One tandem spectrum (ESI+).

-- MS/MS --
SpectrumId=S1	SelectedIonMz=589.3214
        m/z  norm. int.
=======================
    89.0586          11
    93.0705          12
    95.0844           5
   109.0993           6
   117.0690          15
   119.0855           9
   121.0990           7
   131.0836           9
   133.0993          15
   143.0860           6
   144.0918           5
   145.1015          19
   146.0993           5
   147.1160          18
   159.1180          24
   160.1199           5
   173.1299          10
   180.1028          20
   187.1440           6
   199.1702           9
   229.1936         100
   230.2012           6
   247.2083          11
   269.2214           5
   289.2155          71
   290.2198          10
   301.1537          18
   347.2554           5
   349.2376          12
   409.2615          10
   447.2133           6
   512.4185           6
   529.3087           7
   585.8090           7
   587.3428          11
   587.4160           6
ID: Best ion formula, uncertain: C29H49O12+. Another ion of the same compound would help confirm this. RT = 4.9 min.
Assigned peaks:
  89.0586 C4H9O2+
  95.0844 C7H11+
  117.0690 C9H9+
  119.0855 C9H11+
  147.1160 C11H15+
  229.1936 C17H25+
  289.2155 C19H29O2+
  347.2554 C22H35O3+

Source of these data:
Sample origin: Homo sapiens
Mass spectrometer: maXis
Preparation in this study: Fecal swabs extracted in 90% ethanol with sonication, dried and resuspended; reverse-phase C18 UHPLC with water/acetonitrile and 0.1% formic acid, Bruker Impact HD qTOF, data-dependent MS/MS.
Sample: material: feces (swab extract); extract: 90% ethanol
Project: AMG 500 09202016
Keywords: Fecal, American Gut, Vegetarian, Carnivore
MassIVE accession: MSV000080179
